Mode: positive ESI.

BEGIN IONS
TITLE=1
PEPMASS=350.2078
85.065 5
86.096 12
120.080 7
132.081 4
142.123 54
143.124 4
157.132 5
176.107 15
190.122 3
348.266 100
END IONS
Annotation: Ion formula C18H28N3O4+; adduct and structure open. Retention 2.7 min.

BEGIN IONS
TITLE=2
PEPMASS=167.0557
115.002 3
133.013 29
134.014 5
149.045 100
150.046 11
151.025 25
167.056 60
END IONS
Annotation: Best ion formula, uncertain: C6H15OS2+. Another ion of the same compound would help confirm this. Confidence 0.87. Retention 2.7 min.
Peaks:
  167.056 C6H15OS2+ (precursor)
  151.025 C5H11OS2+ loss of CH4
  149.045 C6H13S2+ loss of H2O
  133.013 C5H9S2+ loss of CH6O

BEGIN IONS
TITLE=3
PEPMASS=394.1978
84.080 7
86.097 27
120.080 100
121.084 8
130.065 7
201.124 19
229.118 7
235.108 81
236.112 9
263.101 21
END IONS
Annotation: C19H28N3O6+; most likely C19H27N3O6 as [M+H]+. No structure assigned. Class: Polypeptides. Confidence 0.98. Retention 2.7 min.
Possible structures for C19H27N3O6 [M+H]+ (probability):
  Asp-Phe-Ile, CCC(C)C(NC(=O)C(Cc1ccccc1)NC(=O)C(N)CC(=O)O)C(=O)O (7%)
  Asp-Phe-Leu, CC(C)CC(NC(=O)C(Cc1ccccc1)NC(=O)C(N)CC(=O)O)C(=O)O (3%)
  something else (90%)
Peaks:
  235.108 C12H15N2O3+
  229.118 C10H17N2O4+
  201.124 C9H17N2O3+
  130.065 C9H8N+
  120.080 C8H10N+
  86.097 C5H12N+
  84.080 C5H10N+

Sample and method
Source: Slackia isoflavoniconvertens
Mass spectrometer: maXis
Preparation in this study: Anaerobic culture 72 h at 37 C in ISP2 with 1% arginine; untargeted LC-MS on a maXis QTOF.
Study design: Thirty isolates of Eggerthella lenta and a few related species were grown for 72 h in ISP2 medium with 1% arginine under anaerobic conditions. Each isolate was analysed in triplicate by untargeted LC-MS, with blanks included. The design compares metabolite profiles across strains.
Strain: OB21GAM31
Setting: anaerobic, 37 C
Medium: ISP2 with 1% arginine
Method: maXis
Time: 72 h
Study: UCSF E lenta cultures of 30 isolates
Accession: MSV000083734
